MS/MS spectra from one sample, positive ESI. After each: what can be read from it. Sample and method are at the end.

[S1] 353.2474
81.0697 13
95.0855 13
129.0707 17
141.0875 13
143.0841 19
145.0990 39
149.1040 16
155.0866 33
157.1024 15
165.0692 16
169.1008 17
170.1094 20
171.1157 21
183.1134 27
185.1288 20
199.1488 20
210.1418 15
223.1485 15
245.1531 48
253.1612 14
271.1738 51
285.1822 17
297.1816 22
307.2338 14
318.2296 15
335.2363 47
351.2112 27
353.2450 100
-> Precursor loses H2O to 335.2363. Fragments with one fitting formula: 169.1008 C13H13+, 95.0855 C7H11+, 81.0697 C6H9+. RT 185 s.

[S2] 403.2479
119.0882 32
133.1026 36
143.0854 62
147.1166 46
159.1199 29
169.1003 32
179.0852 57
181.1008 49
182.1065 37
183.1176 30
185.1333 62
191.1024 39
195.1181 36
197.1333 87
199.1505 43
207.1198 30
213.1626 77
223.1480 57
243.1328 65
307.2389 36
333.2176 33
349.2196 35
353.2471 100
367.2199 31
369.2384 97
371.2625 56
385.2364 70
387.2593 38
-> The ion is C24H35O5+. RT 185 s.

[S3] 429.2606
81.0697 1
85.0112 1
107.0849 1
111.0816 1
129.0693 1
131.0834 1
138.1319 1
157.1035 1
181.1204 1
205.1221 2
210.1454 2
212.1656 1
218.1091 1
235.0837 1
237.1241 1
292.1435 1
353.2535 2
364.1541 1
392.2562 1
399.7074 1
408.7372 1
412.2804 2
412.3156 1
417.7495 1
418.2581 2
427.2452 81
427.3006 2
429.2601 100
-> Best ion formula, uncertain: C24H38NaO5+. RT 186 s.

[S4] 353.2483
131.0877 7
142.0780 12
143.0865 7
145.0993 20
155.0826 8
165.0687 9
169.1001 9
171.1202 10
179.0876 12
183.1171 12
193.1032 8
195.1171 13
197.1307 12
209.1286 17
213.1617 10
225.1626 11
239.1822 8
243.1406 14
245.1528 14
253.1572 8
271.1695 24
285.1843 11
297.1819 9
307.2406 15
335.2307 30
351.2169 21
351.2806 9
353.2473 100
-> The ion is C24H33O2+. RT 186 s.

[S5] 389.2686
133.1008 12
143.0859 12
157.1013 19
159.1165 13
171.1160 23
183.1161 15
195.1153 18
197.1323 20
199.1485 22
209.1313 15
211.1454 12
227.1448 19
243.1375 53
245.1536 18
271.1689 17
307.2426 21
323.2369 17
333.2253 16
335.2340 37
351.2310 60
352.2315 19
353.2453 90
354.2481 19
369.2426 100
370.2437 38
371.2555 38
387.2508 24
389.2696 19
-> The ion is C24H37O4+. May be an in-source fragment. RT 187 s.

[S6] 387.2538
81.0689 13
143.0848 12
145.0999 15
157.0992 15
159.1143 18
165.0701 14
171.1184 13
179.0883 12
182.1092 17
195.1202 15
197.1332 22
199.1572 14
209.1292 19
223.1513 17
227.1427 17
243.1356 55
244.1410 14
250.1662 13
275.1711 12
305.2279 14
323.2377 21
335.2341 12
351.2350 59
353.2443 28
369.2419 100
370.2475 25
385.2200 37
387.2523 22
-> The ion is C24H35O4+. RT 188 s.

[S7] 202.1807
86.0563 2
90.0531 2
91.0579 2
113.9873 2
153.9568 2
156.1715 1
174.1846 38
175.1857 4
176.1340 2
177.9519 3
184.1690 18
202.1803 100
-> Ion C11H24NO2+, likely [M+H]+ of C11H23NO2; structure open. A better scan would help confirm this. RT 189 s.
Peak formulas, by exact mass: m/z 202.1803 C11H24NO2+ precursor; m/z 184.1690 C11H22NO+ (H2O lost); m/z 174.1846 C10H24NO+ (CO lost)

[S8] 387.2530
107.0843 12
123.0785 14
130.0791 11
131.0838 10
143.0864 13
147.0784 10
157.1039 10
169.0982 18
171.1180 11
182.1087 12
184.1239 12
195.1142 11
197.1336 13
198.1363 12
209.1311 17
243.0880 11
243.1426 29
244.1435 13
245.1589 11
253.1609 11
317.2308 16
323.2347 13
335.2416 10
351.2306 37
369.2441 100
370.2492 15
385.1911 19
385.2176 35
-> Ion C24H35O4+, likely [M+H]+ of C24H34O4; structure open. RT 189 s.

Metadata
Source: Homo sapiens
Instrument: maXis
This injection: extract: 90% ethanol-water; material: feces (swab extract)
Project: AMG Veg 500 09222016
Accession: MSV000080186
